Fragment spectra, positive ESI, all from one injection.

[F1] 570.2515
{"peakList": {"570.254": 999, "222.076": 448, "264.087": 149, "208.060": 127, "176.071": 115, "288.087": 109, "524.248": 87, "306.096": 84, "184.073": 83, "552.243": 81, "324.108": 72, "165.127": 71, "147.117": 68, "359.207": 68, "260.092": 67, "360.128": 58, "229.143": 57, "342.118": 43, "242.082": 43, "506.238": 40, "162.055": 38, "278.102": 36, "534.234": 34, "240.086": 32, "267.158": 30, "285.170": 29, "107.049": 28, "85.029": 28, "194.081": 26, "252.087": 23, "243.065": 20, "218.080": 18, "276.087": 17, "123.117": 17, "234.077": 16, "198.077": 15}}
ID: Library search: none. Candidate ion formulas, none certain: C25H41NNaO12+ 0.67. Top candidate: [M+Na]+ of C25H41NO12. Assuming C25H41NNaO12+: fragment formulas: 552.243 C25H39NNaO11+, 524.248 C24H39NNaO10+, 506.238 C24H37NNaO9+, 359.207 C18H31O7+, 342.118 C15H20NO8+, 324.108 C15H18NO7+, 306.096 C15H16NO6+, 288.087 C15H14NO5+, 285.170 C15H25O5+, 278.102 C14H16NO5+, 264.087 C13H14NO5+, 260.092 C14H14NO4+, 252.087 C12H14NO5+, 243.065 C14H11O4+, 242.082 C14H12NO3+, 229.143 C12H21O4+, 222.076 C11H12NO4+, 208.060 C10H10NO4+, 194.081 C10H12NO3+, 184.073 C10H11NNaO+, 176.071 C10H10NO2+, 165.127 C11H17O+, 162.055 C9H8NO2+, 147.117 C11H15+, 107.049 C7H7O+, 85.029 C4H5O2+. tR 5.2 min.

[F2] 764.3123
{"peakList": {"191.070": [999, "C11H11O3+"], "387.144": [579, "C21H23O7+"], "151.039": [471, "C8H7O3+"], "263.091": [250, "C14H15O5+"], "355.118": [157, "C20H19O6+"], "137.060": [151, "C8H9O2+"], "181.050": [114, "C9H9O4+"], "167.070": [104, "C9H11O3+"], "369.133": [103, "C21H21O6+"], "179.070": [67, "C10H11O3+"], "209.081": [66, "C11H13O4+"], "235.096": [62, "C13H15O4+"], "175.075": [62, "C11H11O2+"], "233.081": [60, "C13H13O4+"], "327.123": [55, "C19H19O5+"], "203.070": [53, "C12H11O3+"], "205.086": [51, "C12H13O3+"], "163.075": [45, "C10H11O2+"], "357.133": [45, "C20H21O6+"], "337.107": [41, "C20H17O5+"], "131.049": 33}}
ID: [M+NH4]+ of C37H46O16; a weak lead is COc1cc(C2OC(c3cc(OC)c(OC(CO)C(O)c4ccc(OC5OC(CO)C(O)C(O)C5O)c(OC)c4)c(OC)c3)C3COCC23)ccc1O or something close to it. Likely class: Lignan glycosides. Estimated probability 0.52. tR 5.1 min.

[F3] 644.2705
{"peakList": {"191.070": [999, "C11H11O3+"], "209.081": [491, "C11H13O4+"], "181.049": [441, "C9H9O4+"], "263.091": [236, "C14H15O5+"], "167.070": [229, "C9H11O3+"], "385.128": [160, "C21H21O7+"], "417.154": [138, "C22H25O8+"], "177.055": [127, "C10H9O3+"], "181.085": [97, "C10H13O3+"], "285.170": [91, "C15H25O5+"], "219.102": [90, "C13H15O3+"], "357.133": [89, "C20H21O6+"], "235.096": [83, "C13H15O4+"], "149.060": [82, "C9H9O2+"], "233.080": [70, "C13H13O4+"], "325.108": [53, "C19H17O5+"], "267.102": [50, "C17H15O3+"], "195.065": [49, "C10H11O4+"], "267.160": 40, "193.086": 37}}
ID: Ion C33H42NO12+, likely [M+NH4]+ of C33H38O12; structure open. Estimated probability 0.74. tR 5.0 min.

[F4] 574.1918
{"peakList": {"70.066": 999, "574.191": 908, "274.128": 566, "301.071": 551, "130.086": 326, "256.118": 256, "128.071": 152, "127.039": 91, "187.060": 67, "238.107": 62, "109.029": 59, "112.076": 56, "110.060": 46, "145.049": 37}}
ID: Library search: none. No formula scored well. By mass alone: 130.086 C6H12NO2+, 128.071 C6H10NO2+, 127.039 C6H7O3+, 112.076 C6H10NO+, 109.029 C6H5O2+. tR 5.2 min.

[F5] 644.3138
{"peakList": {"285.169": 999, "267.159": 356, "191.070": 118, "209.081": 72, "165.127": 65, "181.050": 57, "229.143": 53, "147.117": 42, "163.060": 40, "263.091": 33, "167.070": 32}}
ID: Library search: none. No formula scored well. By mass alone: 165.127 C11H17O+. tR 5.0 min.

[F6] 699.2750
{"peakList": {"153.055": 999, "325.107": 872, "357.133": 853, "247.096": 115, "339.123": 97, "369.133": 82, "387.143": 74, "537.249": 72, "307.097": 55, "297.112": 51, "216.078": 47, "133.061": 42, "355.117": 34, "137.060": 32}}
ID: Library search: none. Candidate ion formulas, none certain: C35H43N2O13+ 0.12. By mass alone: 153.055 C8H9O3+. tR 4.8 min.

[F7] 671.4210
{"peakList": {"299.055": 999, "293.284": [903, "C20H37O+"], "311.295": [672, "C20H39O2+"], "95.086": [584, "C7H11+"], "109.102": [575, "C8H13+"], "151.148": [550, "C11H19+"], "81.070": [450, "C6H9+"], "111.117": [373, "C8H15+"], "275.274": [302, "C20H35+"], "123.117": [291, "C9H15+"], "149.133": [289, "C11H17+"], "137.133": [289, "C10H17+"], "165.164": [275, "C12H21+"], "83.086": [270, "C6H11+"], "97.101": [231, "C7H13+"], "281.283": 221, "163.148": [204, "C12H19+"], "69.071": [185, "C5H9+"], "329.304": [161, "C20H41O3+"], "125.133": [148, "C9H17+"], "179.180": [125, "C13H23+"], "85.029": [120, "C4H5O2+"], "205.195": [106, "C15H25+"], "85.065": [104, "C5H9O+"], "339.123": [103, "C20H19O5+"], "127.112": [101, "C8H15O+"], "139.148": [100, "C10H19+"], "99.081": [99, "C6H11O+"], "219.211": [97, "C16H27+"], "143.143": [96, "C9H19O+"], "135.116": [94, "C10H15+"], "57.071": [93, "C4H9+"], "177.164": [84, "C13H21+"], "191.179": [83, "C14H23+"], "145.049": [78, "C6H9O4+"], "249.257": [71, "C18H33+"]}}
ID: Ion formula C32H63O14+; adduct and structure open. Estimated probability 0.96. tR 5.2 min.

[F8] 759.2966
{"peakList": {"191.070": [999, "C11H11O3+"], "209.081": [607, "C11H13O4+"], "181.049": [446, "C9H9O4+"], "167.070": [363, "C9H11O3+"], "263.091": [320, "C14H15O5+"], "417.155": [212, "C22H25O8+"], "385.127": 167, "177.055": [126, "C10H9O3+"], "181.086": [119, "C10H13O3+"], "357.134": [117, "C20H21O6+"], "149.060": [82, "C9H9O2+"], "235.097": [80, "C13H15O4+"], "219.101": [80, "C13H15O3+"], "233.081": [65, "C13H13O4+"], "193.086": [64, "C11H13O3+"], "325.105": [62, "C17H18NaO5+"], "387.144": [61, "C21H23O7+"], "195.065": [61, "C10H11O4+"], "399.142": [46, "C20H24NaO7+"], "267.101": [42, "C17H15O3+"], "153.091": 34, "367.118": 33}}
ID: Tentative composition C40H48NaO13+. This ion alone may not settle the call. Estimated probability 0.68. tR 5.1 min.

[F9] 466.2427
{"peakList": {"466.241": [999, "C24H36NO8+ precursor"], "304.079": 410, "302.074": 352, "328.191": [282, "C20H26NO3+ (C4H10O5 lost)"], "346.201": [275, "C20H28NO4+ (C4H8O4 lost)"], "303.077": 274, "420.238": [238, "C23H34NO6+ (CH2O2 lost)"], "448.232": [195, "C24H34NO7+ (H2O lost)"], "311.164": 155, "208.060": [130, "C10H10NO4+"], "301.070": 108, "374.196": [93, "C21H28NO5+ (C3H8O3 lost)"], "173.060": [82, "C11H9O2+"], "329.174": [67, "C20H25O4+ (C4H11NO4 lost)"], "356.185": [57, "C21H26NO4+ (C3H10O4 lost)"], "156.077": 48, "178.086": [43, "C10H12NO2+"], "162.055": [42, "C9H8NO2+"], "339.158": [41, "C21H23O4+ (C3H13NO4 lost)"], "161.060": [37, "C10H9O2+"], "403.212": [35, "C23H31O6+ (CH5NO2 lost)"], "313.179": [33, "C20H25O3+ (C4H11NO5 lost)"], "210.076": [33, "C10H12NO4+"], "357.170": [32, "C21H25O5+ (C3H11NO3 lost)"], "110.072": 29, "199.075": [28, "C13H11O2+"], "338.174": [27, "C21H24NO3+ (C3H12O5 lost)"], "293.153": 27, "402.228": [25, "C23H32NO5+ (CH2O2 + H2O lost)"], "310.178": 24, "301.179": [23, "C19H25O3+ (C5H11NO5 lost)"], "187.075": [23, "C12H11O2+"], "163.062": 22, "283.168": 22, "350.206": 20, "431.206": [19, "C24H31O7+ (H2O + NH3 lost)"]}}
ID: Ion C24H36NO8+, likely [M+H]+ of C24H35NO8; structure open. Estimated probability 0.84. tR 4.9 min.

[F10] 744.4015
{"peakList": {"229.143": [999, "C12H21O4+"], "349.237": [898, "C21H33O4+"], "269.174": [818, "C15H25O4+"], "367.247": [496, "C21H35O5+"], "275.201": [457, "C18H27O2+"], "309.206": [132, "C18H29O4+"], "177.128": [123, "C12H17O+"], "257.191": [113, "C18H25O+"], "163.060": [96, "C6H11O5+"], "179.143": [91, "C12H19O+"], "127.039": [90, "C6H7O3+"], "159.117": [77, "C12H15+"], "173.117": [75, "C9H17O3+"], "167.071": [68, "C9H11O3+"], "145.049": [68, "C6H9O4+"], "107.086": [61, "C8H11+"], "121.101": [60, "C9H13+"], "145.102": [57, "C11H13+"], "189.112": [56, "C9H17O4+"], "227.129": [55, "C12H19O4+"], "85.029": [55, "C4H5O2+"], "293.213": 46, "540.311": 46, "195.138": [43, "C12H19O2+"], "81.071": [42, "C6H9+"], "413.219": 41, "154.049": [41, "C7H8NO3+"], "339.328": 40, "163.112": 35}}
ID: Ion C33H62NO17+, likely [M+NH4]+ of C33H58O17; structure open. Estimated probability 0.81. tR 4.9 min.

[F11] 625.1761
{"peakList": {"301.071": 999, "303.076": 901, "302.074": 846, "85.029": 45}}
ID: Ion formula C28H33O16+; adduct and structure open. tR 4.9 min.

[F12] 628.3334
{"peakList": {"466.281": [999, "C25H40NO7+ (C6H10O5 lost)"], "448.269": [525, "C25H38NO6+ (C6H12O6 lost)"], "402.263": [118, "C24H36NO4+"], "628.338": [91, "C31H50NO12+ precursor"], "208.060": [72, "C10H10NO4+"], "367.228": 35}}
ID: Tentative composition C31H50NO12+. Estimated probability 0.74. tR 4.8 min.

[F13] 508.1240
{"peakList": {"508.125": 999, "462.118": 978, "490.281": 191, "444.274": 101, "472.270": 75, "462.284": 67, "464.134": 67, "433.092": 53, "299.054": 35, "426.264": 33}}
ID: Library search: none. Candidate ion formulas, none certain: C26H22NO10+ 0.78. Assuming C26H22NO10+: fragments: 464.134 C25H22NO8+, 462.118 C25H20NO8+, 433.092 C24H17O8+. Precursor loses CH2O2 to 462.118. tR 5.0 min.

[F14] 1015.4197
{"peakList": {"1015.417": [999, "C53H59N8O13+ precursor"], "987.424": [457, "C52H59N8O12+ (CO lost)"], "868.354": 455, "356.160": [316, "C19H22N3O4+"], "209.092": [310, "C10H13N2O3+"], "505.208": 303, "741.283": 256, "840.354": 251, "871.330": 244, "477.215": 195, "888.352": 190, "970.394": 176, "233.201": [164, "C15H25N2+"], "342.144": [158, "C18H20N3O4+"], "843.331": 153, "822.354": 152, "916.353": [134, "C48H50N7O12+ (C5H9NO lost)"], "314.150": [125, "C17H20N3O3+"], "943.431": 118, "136.076": [107, "C8H10NO+"], "795.336": 102, "660.266": 97, "823.323": 84, "504.227": 81, "969.406": 73, "942.411": 72, "747.499": 72, "941.424": 72, "777.316": 70, "652.274": 70, "372.156": 67, "291.134": [66, "C15H19N2O4+"], "533.205": 62, "851.312": [61, "C45H47N4O13+ (C8H12N4 lost)"], "438.203": 60, "696.266": 59}}
ID: Tentative composition C53H59N8O13+. Estimated probability 0.56. tR 5.2 min.

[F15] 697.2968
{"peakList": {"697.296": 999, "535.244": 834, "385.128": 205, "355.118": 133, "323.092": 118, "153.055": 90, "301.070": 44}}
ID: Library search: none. No formula scored well. Precursor loses C6H10O5 to 535.244. By mass alone: 153.055 C8H9O3+. tR 5.2 min.

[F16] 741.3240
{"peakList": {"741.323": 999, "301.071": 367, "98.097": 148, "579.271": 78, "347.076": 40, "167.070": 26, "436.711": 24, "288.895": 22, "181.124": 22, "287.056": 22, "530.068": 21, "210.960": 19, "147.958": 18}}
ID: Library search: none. No formula scored well. Precursor loses C6H10O5 to 579.271. By mass alone: 98.097 C6H12N+. tR 4.9 min.

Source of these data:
Organism or sample type: Baptisia
Mass spectrometer: Orbitrap Fusion
Setting: botanical garden, adult live plants
Title: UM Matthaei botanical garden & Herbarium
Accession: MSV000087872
